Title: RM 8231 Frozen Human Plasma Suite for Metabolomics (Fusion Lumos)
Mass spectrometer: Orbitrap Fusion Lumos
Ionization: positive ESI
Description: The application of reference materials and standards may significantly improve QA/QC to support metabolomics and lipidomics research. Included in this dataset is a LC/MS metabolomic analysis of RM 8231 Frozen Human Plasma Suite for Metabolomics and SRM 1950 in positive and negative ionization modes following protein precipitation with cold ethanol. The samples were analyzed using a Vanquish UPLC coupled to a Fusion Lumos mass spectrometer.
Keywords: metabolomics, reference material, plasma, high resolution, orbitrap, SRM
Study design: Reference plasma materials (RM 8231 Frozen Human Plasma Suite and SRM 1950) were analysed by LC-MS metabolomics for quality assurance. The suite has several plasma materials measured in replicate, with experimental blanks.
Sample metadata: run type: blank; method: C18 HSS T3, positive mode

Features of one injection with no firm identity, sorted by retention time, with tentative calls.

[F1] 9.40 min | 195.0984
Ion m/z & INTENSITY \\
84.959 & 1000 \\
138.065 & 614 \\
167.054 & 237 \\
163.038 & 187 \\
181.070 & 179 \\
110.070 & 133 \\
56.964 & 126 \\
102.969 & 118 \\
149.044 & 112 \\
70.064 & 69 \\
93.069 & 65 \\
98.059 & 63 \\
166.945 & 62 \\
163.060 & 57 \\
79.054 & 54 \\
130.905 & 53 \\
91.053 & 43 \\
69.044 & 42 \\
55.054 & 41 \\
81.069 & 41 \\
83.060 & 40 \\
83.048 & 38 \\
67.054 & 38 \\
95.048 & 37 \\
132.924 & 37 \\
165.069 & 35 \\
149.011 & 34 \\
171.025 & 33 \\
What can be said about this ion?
Ion formula probably C9H16NaO3+. This spectrum alone may not be enough to confirm it. Some main peaks are unassigned, so the spectrum may be mixed.

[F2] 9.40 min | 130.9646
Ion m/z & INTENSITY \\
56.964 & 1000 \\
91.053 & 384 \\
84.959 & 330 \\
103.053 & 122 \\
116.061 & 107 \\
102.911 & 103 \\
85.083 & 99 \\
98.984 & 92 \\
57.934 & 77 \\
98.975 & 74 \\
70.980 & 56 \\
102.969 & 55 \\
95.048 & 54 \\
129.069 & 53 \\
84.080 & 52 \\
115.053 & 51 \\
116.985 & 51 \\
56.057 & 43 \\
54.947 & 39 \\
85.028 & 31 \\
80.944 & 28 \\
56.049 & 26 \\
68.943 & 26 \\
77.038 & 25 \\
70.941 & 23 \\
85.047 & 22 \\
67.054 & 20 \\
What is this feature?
Probably not a sample metabolite as such: calcium adduct ion, CaC2H3O4+.

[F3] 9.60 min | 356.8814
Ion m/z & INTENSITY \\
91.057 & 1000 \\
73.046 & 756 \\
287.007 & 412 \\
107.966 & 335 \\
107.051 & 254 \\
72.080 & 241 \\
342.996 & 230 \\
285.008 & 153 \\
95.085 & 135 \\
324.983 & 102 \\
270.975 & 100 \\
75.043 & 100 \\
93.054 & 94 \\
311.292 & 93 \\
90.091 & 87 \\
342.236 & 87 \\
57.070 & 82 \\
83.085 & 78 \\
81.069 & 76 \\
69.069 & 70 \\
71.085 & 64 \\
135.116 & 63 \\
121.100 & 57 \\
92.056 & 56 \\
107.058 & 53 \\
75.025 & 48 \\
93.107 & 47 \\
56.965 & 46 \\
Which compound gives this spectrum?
Fragments with one fitting formula: 135.116 C10H15+, 121.100 C9H13+, 95.085 C7H11+, 93.054 C3H9O3+, 90.091 C4H12NO+, 83.085 C6H11+, 81.069 C6H9+, 75.043 C3H7O2+, 72.080 C4H10N+, 71.085 C5H11+, 69.069 C5H9+, 57.070 C4H9+.

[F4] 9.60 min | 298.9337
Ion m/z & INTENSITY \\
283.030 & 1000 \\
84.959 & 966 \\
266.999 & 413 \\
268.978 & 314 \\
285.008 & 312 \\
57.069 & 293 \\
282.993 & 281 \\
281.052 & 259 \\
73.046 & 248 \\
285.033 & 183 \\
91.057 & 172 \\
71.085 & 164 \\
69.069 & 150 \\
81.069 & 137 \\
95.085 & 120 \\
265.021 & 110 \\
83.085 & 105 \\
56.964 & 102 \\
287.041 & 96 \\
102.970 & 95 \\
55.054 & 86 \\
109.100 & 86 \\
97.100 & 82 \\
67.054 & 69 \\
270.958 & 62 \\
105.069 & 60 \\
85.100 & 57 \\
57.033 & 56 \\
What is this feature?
Fragments with one fitting formula: 97.100 C7H13+, 95.085 C7H11+, 85.100 C6H13+, 83.085 C6H11+, 81.069 C6H9+, 71.085 C5H11+, 69.069 C5H9+, 67.054 C5H7+, 57.069 C4H9+, 57.033 C3H5O+, 55.054 C4H7+.

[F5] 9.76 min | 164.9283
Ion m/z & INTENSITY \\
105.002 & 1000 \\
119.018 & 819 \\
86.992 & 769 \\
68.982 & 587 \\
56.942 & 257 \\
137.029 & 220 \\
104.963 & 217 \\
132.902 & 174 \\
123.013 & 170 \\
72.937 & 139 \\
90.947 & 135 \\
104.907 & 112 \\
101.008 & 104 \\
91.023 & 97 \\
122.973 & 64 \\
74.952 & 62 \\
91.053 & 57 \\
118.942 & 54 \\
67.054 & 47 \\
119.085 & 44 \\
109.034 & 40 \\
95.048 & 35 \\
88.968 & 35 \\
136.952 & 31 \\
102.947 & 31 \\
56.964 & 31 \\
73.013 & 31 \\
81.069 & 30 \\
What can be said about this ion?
Neutral losses: CH4O to 132.902, C2H4O2 to 104.907.

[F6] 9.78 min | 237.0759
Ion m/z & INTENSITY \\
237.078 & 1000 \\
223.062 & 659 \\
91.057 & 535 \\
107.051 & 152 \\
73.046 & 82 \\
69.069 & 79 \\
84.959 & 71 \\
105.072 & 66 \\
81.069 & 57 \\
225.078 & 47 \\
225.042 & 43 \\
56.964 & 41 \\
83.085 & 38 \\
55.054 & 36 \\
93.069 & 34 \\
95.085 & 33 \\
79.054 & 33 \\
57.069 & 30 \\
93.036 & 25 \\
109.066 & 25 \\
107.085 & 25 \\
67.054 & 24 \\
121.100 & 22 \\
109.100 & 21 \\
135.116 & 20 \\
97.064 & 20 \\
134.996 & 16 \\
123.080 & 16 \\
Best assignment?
Likely siloxane background ion.

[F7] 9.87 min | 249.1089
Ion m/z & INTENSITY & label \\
193.083 & 1000 & C9H14NaO3+ (loss of C3H4O) \\
95.049 & 113 & C6H7O+ (loss of C6H11NaO3) \\
84.959 & 111 &  \\
123.079 & 107 & C8H11O+ (loss of C4H7NaO3) \\
81.069 & 69 & C6H9+ (loss of C6H9NaO4) \\
233.114 & 53 &  \\
56.965 & 52 &  \\
93.069 & 48 & C7H9+ (loss of C5H9NaO4) \\
193.103 & 46 &  \\
95.085 & 45 & C7H11+ (loss of C5H7NaO4) \\
57.070 & 44 & C4H9+ (loss of C8H9NaO4) \\
67.054 & 37 &  \\
153.069 & 37 &  \\
79.054 & 29 &  \\
77.038 & 28 &  \\
193.053 & 27 &  \\
91.054 & 27 &  \\
123.041 & 26 &  \\
109.100 & 26 &  \\
192.963 & 25 &  \\
175.015 & 25 &  \\
98.974 & 24 &  \\
206.978 & 23 &  \\
233.035 & 22 &  \\
55.017 & 21 &  \\
80.948 & 20 &  \\
Identity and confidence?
Ion formula probably C12H18NaO4+.

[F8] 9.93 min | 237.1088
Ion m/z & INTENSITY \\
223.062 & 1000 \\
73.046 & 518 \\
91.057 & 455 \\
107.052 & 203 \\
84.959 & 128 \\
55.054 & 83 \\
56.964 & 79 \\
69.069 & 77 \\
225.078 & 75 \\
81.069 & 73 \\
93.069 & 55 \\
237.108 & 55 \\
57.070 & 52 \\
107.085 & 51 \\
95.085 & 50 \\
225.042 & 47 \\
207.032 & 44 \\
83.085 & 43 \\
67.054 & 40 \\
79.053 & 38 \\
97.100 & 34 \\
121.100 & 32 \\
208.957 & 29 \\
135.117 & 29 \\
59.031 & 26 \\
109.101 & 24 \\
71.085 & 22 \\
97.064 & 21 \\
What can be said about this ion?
Likely siloxane background ion.

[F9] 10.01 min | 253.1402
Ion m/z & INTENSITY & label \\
253.140 & 1000 & C12H22NaO4+ precursor \\
84.959 & 437 &  \\
81.069 & 218 & C6H9+ (loss of C6H13NaO4) \\
57.069 & 173 & C4H9+ (loss of C8H13NaO4) \\
69.069 & 162 & C5H9+ (loss of C7H13NaO4) \\
55.054 & 155 & C4H7+ (loss of C8H15NaO4) \\
95.085 & 153 & C7H11+ (loss of C5H11NaO4) \\
56.964 & 136 &  \\
67.054 & 133 & C5H7+ (loss of C7H15NaO4) \\
83.085 & 88 & C6H11+ (loss of C6H11NaO4) \\
109.101 & 83 & C8H13+ (loss of C4H9NaO4) \\
239.093 & 77 &  \\
246.906 & 72 &  \\
224.933 & 70 &  \\
71.085 & 66 & C5H11+ (loss of C7H11NaO4) \\
183.114 & 54 &  \\
107.085 & 53 & C8H11+ (loss of C4H11NaO4) \\
93.069 & 51 & C7H9+ (loss of C5H13NaO4) \\
79.054 & 50 & C6H7+ (loss of C6H15NaO4) \\
205.013 & 47 &  \\
What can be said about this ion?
Ion formula probably C12H22NaO4+. This spectrum alone may not be enough to confirm it.

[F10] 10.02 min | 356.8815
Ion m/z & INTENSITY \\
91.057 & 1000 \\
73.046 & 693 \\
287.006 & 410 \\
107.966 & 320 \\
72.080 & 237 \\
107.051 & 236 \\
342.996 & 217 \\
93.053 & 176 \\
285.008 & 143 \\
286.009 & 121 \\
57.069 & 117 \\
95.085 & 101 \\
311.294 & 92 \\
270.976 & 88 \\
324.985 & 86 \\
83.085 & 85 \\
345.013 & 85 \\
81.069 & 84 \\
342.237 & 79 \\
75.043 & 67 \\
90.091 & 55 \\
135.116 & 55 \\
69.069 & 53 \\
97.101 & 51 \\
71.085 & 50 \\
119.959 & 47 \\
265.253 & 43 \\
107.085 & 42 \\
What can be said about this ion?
Fragments with one fitting formula: 135.116 C10H15+, 97.101 C7H13+, 95.085 C7H11+, 90.091 C4H12NO+, 83.085 C6H11+, 81.069 C6H9+, 75.043 C3H7O2+, 72.080 C4H10N+, 71.085 C5H11+, 69.069 C5H9+, 57.069 C4H9+.

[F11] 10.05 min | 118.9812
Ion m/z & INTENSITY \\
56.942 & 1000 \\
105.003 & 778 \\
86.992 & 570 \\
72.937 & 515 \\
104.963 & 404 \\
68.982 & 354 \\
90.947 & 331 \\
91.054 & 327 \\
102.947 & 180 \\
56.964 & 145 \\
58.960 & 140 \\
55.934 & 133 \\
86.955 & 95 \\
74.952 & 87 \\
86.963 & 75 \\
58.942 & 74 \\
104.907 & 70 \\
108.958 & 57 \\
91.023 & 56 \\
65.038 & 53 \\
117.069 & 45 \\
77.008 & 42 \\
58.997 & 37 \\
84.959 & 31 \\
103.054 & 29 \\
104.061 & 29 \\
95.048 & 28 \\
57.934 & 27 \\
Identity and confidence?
Likely inorganic or metal-containing ion.

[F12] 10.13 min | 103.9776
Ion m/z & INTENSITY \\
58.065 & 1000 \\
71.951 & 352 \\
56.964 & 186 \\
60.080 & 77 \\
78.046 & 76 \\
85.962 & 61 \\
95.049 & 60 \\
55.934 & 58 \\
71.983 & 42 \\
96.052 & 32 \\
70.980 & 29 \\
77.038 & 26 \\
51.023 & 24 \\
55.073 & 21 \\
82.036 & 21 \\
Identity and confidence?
Neutral losses: CH4O to 71.951.

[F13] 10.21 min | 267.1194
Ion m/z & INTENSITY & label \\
267.119 & 1000 & C12H20NaO5+ precursor \\
84.959 & 552 &  \\
57.069 & 318 & C4H9+ \\
81.069 & 224 & C6H9+ (loss of C6H11NaO5) \\
95.085 & 219 & C7H11+ (loss of C5H9NaO5) \\
71.085 & 161 & C5H11+ (loss of C7H9NaO5) \\
67.054 & 153 & C5H7+ \\
109.100 & 140 & C8H13+ (loss of C4H7NaO5) \\
56.964 & 138 &  \\
55.054 & 134 & C4H7+ \\
69.069 & 97 & C5H9+ (loss of C7H11NaO5) \\
85.101 & 83 & C6H13+ (loss of C6H7NaO5) \\
240.947 & 80 &  \\
102.969 & 75 &  \\
97.101 & 69 & C7H13+ (loss of C5H7NaO5) \\
142.814 & 54 &  \\
83.085 & 54 & C6H11+ (loss of C6H9NaO5) \\
198.843 & 53 &  \\
119.085 & 51 & C9H11+ (loss of C3H9NaO5) \\
131.128 & 50 &  \\
67.092 & 46 &  \\
105.070 & 46 & C8H9+ (loss of C4H11NaO5) \\
111.063 & 44 &  \\
51.023 & 40 & C4H3+ \\
What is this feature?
Ion formula probably C12H20NaO5+. Another ion of the same compound would help confirm this.

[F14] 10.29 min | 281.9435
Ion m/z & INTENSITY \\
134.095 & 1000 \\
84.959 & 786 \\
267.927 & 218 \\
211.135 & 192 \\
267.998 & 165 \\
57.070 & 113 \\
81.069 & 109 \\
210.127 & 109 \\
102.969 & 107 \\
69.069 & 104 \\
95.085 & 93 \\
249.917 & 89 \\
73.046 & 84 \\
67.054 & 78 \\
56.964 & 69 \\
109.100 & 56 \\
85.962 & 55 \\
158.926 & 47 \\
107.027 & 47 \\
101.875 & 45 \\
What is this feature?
Fragments with one fitting formula: 81.069 C6H9+, 69.069 C5H9+, 67.054 C5H7+, 57.070 C4H9+.

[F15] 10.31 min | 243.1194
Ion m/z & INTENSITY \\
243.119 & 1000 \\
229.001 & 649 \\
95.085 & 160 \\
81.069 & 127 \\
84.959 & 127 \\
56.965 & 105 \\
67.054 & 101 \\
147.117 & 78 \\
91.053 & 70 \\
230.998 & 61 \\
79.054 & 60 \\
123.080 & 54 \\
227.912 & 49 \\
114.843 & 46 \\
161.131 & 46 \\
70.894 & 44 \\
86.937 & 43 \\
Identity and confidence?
Fragments with one fitting formula: 91.053 C7H7+, 81.069 C6H9+, 79.054 C6H7+, 67.054 C5H7+.
